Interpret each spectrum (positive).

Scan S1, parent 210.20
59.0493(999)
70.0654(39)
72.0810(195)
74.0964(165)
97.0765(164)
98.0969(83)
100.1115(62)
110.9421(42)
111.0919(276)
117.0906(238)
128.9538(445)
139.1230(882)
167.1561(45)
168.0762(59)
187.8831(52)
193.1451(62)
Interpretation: Formula: undetermined. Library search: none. Retention time: 1403 s.

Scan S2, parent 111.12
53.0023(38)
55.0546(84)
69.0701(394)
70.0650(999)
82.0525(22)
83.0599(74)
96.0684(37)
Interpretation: Formula: undetermined. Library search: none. Retention time: 1407 s.

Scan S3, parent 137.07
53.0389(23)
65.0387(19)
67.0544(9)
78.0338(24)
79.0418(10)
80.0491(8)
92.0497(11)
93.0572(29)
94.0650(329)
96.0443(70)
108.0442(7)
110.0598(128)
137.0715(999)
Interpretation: Small ions: 110.0598 C6H8NO+, 96.0443 C5H6NO+, 94.0650 C6H8N+, 78.0338 C5H4N+, 65.0387 C5H5+, 53.0389 C4H5+. Formula: undetermined. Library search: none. Retention time: 1408 s.

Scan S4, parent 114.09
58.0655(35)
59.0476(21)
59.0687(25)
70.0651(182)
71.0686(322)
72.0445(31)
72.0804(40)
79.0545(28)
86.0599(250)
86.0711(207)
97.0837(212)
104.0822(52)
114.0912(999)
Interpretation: Small ions: 86.0711 C3H8N3+, 86.0599 C4H8NO+, 72.0804 C4H10N+, 72.0445 C3H6NO+, 70.0651 C4H8N+, 58.0655 C3H8N+. Formula: undetermined. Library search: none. Retention time: 1408 s.

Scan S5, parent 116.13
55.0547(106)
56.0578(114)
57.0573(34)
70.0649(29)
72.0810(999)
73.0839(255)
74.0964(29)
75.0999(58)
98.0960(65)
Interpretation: Small ions: 72.0810 C4H10N+. Formula: undetermined. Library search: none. Retention time: 1408 s.

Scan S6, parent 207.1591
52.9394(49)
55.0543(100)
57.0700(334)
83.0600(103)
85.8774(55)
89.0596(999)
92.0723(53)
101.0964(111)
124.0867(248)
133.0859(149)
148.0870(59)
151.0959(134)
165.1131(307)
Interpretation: Small ions: 165.1131 C8H13N4+, 148.0870 C8H10N3+, 133.0859 C6H13O3+, 124.0867 C6H10N3+, 101.0964 C6H13O+, 89.0596 C4H9O2+, 83.0600 C4H7N2+, 57.0700 C4H9+. Formula: undetermined. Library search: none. Retention time: 1409 s.

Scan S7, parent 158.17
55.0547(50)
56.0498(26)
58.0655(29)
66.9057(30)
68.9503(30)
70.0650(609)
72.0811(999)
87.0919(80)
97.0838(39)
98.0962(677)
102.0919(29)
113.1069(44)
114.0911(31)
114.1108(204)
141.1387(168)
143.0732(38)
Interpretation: Formula: undetermined. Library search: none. Retention time: 1409 s.

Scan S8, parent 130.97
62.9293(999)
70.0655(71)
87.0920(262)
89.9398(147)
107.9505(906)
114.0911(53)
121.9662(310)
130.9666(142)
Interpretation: Reads as inorganic or metal-containing ion. Confidence 0.80. Retention time: 1410 s.

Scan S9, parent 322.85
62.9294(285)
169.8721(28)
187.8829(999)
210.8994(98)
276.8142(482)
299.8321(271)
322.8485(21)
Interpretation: Reads as inorganic or metal-containing ion. Confidence 0.80. Retention time: 1410 s.

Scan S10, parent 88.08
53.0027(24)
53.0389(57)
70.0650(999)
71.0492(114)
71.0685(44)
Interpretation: Formula: undetermined. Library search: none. Retention time: 1410 s.

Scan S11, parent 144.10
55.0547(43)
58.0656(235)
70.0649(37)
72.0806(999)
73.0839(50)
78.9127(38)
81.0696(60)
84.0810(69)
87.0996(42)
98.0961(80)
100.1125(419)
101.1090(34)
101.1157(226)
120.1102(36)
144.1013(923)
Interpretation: Small ions: 98.0961 C6H12N+, 81.0696 C6H9+, 72.0806 C4H10N+. Formula: undetermined. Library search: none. Retention time: 1411 s.

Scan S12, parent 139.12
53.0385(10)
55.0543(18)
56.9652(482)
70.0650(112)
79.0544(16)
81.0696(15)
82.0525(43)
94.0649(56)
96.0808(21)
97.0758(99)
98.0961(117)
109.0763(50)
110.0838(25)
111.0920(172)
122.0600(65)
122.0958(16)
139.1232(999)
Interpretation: Formula: undetermined. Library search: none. Retention time: 1411 s.

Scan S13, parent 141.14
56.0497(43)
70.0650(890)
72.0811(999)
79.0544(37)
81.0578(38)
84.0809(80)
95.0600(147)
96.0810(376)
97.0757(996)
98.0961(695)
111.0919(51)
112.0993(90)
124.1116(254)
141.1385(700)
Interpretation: Small ions: 124.1116 C8H14N+, 111.0919 C6H11N2+, 98.0961 C6H12N+, 97.0757 C5H9N2+, 96.0810 C6H10N+, 84.0809 C5H10N+, 72.0811 C4H10N+, 70.0650 C4H8N+. Formula: undetermined. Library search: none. Retention time: 1411 s.

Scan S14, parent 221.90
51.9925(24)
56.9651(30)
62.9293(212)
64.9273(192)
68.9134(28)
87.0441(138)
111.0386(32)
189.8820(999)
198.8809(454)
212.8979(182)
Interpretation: Reads as inorganic or metal-containing ion. Confidence 0.80. Retention time: 1412 s.

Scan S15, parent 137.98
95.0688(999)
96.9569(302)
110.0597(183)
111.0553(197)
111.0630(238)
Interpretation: Formula: undetermined. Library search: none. Retention time: 1412 s.

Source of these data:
Organism: Homo sapiens
Instrument: Q Exactive
Preparation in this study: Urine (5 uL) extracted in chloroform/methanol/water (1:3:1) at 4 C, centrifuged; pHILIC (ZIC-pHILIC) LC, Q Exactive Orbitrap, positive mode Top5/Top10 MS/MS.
Study design: Spot urine samples from patients in a resistant hypertension study were profiled by LC-MS/MS to validate screening for antihypertensive drugs and to annotate endogenous molecular families. The samples are observational with no intervention group; a pooled sample is also included.
Method: pHILIC, Q Exactive, positive mode MS/MS
Clinical group: resistant hypertension patients
Material: urine
Smoking: Smoker
Extract: chloroform/methanol/water (1:3:1)
Dataset: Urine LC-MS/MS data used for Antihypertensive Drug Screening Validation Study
